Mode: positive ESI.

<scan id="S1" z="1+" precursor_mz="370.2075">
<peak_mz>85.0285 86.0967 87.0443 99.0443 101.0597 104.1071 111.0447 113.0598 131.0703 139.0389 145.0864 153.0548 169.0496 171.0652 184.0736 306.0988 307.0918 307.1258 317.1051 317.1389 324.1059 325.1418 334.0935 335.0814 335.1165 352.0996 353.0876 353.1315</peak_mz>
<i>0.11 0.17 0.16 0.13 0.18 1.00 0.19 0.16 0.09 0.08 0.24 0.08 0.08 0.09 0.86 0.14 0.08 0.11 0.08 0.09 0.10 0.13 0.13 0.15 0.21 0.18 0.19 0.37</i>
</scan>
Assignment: Small ions: 145.0864 C7H13O3+, 113.0598 C6H9O2+, 104.1071 C5H14NO+, 101.0597 C5H9O2+, 86.0967 C5H12N+. No confident formula. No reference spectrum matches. It comes off at 1.4 min.

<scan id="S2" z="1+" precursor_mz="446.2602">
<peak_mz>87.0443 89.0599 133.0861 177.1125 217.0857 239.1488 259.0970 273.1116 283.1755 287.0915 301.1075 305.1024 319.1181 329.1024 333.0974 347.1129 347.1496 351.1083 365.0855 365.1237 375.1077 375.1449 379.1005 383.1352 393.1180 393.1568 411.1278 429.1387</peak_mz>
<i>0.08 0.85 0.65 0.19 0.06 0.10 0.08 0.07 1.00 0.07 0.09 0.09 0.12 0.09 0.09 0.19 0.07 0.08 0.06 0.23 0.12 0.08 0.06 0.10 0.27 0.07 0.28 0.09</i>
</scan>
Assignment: Small ions: 133.0861 C6H13O3+, 89.0599 C4H9O2+, 87.0443 C4H7O2+. Tentative formulas, best first: C18H40NO11+ (score 0.22, explains 43%). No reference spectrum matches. It comes off at 3.2 min.

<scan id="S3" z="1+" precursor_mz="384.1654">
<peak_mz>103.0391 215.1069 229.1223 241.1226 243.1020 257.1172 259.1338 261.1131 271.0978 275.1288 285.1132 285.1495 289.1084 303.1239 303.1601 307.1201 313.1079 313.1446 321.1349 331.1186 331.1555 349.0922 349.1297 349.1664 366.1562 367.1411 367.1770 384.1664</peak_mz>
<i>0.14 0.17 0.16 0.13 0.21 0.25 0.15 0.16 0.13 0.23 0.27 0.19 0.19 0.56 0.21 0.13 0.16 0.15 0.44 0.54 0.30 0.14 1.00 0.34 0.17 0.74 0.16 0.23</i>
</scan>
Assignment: Fragment formulas: 331.1186 C18H19O6+, 303.1239 C17H19O5+, 285.1132 C17H17O4+. Likely formula C18H22O8 ([M+NH4]+, ion C18H26NO8+). Estimated probability 0.98. It comes off at 4.2 min.

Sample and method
Source given for the study: Ocean Environmental Samples
MS platform: Q Exactive
Method: Q Exactive
Dataset: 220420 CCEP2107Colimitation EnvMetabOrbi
Keywords: Ocean
Repository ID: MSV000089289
